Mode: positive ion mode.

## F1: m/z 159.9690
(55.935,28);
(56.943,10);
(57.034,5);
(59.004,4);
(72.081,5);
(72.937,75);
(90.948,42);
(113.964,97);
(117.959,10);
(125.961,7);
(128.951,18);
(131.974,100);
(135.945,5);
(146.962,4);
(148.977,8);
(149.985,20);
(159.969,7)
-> Likely inorganic or metal-containing ion. Elutes at 0.1 min.

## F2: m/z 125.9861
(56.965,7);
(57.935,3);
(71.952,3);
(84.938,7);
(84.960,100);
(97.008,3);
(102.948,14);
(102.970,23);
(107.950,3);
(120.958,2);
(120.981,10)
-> Likely inorganic or metal-containing ion. Elutes at 0.1 min.

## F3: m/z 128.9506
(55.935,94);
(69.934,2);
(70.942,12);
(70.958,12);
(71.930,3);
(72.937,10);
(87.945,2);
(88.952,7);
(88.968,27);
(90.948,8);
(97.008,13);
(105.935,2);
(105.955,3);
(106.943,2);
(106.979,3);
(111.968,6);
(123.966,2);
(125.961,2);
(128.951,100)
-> Likely inorganic or metal-containing ion. Elutes at 0.1 min.

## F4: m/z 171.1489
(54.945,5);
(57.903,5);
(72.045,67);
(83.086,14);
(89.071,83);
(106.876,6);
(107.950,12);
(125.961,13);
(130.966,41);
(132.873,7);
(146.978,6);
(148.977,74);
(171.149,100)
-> Tentatively 3-Cyclohexyl-1,1-dimethylurea, CN(C)C(=O)NC1CCCCC1 (C9H18N2O, [M+H]+). Elutes at 0.1 min.
Structure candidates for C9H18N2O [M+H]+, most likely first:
- 3-Cyclohexyl-1,1-dimethylurea, CN(C)C(=O)NC1CCCCC1, p=58%
- none of these, p=42%
Peak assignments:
- m/z 72.045 C3H6NO+ (C6H13N lost)
- m/z 83.086 C6H11+ (C3H8N2O lost)
- m/z 89.071 C3H9N2O+ (C6H10 lost)
- m/z 171.149 C9H19N2O+ precursor

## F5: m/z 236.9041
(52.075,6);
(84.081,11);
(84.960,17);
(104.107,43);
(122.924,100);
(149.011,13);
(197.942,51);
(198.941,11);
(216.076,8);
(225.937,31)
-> Likely inorganic or metal-containing ion. Elutes at 0.2 min.

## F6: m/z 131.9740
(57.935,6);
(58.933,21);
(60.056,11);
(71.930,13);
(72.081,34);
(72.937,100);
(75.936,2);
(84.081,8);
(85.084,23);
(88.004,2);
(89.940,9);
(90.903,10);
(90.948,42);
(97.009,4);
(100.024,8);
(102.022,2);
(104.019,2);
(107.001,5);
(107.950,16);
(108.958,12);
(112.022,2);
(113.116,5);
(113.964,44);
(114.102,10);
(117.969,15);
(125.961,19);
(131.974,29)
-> Probably not a sample metabolite as such: iron adduct ion, FeC2H6NO2+. Elutes at 0.2 min.

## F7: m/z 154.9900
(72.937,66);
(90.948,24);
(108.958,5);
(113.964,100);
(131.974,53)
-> Likely inorganic or metal-containing ion. Elutes at 0.1 min.

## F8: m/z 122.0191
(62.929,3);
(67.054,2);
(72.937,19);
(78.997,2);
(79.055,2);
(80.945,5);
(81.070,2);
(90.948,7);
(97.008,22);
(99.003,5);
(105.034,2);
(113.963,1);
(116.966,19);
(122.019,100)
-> Probably not a sample metabolite as such: magnesium adduct ion, MgC3H7O2Na+. This scan alone may not settle the call. Elutes at 0.1 min.

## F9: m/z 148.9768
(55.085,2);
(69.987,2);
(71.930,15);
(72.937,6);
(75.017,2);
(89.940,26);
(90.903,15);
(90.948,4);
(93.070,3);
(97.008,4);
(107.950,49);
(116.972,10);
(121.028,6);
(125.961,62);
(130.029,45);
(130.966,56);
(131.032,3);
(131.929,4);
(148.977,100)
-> Likely inorganic or metal-containing ion. Elutes at 0.1 min.

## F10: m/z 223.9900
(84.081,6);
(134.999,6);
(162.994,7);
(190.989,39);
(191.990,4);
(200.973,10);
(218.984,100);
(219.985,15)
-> Likely metal adduct ion. Elutes at 0.2 min.

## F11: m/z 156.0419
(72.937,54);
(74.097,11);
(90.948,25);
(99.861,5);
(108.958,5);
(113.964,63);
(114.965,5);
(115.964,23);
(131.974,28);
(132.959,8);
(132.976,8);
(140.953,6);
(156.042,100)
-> Likely inorganic or metal-containing ion. This scan alone may not settle the call. Elutes at 0.1 min.

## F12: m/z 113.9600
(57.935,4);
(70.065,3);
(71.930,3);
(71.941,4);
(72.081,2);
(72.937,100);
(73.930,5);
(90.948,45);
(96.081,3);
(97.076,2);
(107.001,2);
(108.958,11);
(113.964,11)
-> Likely inorganic or metal-containing ion. Elutes at 0.2 min.

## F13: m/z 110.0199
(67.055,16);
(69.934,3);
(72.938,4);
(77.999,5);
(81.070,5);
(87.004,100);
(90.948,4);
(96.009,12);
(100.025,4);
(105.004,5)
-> Probably not a sample metabolite as such: magnesium adduct ion, MgC2H4N3O+. This scan alone may not settle the call. Elutes at 0.2 min.

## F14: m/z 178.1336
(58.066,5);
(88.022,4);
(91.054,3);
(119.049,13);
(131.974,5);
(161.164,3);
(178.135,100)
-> Ion formula probably C10H16N3+. The call may need more than this one scan. Elutes at 0.1 min.

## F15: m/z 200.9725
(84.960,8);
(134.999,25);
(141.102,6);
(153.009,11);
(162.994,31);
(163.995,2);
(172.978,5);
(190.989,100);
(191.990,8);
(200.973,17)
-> Probably not a sample metabolite as such: magnesium adduct ion, MgC8H3NO2S+. Elutes at 0.2 min.

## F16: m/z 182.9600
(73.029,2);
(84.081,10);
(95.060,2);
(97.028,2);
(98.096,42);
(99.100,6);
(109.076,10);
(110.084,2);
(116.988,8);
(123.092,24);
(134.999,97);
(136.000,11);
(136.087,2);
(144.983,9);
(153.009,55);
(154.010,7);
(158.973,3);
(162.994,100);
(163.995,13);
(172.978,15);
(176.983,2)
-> Probably not a sample metabolite as such: calcium adduct ion, CaC6H2NO2Na+. Elutes at 0.2 min.

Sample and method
Species: Homo sapiens
Instrument: Q Exactive
Extract: ethanol-water (9:1)
Treatment: baseline (normal sleep)
Time: visit 1
Method: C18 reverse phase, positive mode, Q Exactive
Material: stool
Project: ONR Primary - Stool
Accession: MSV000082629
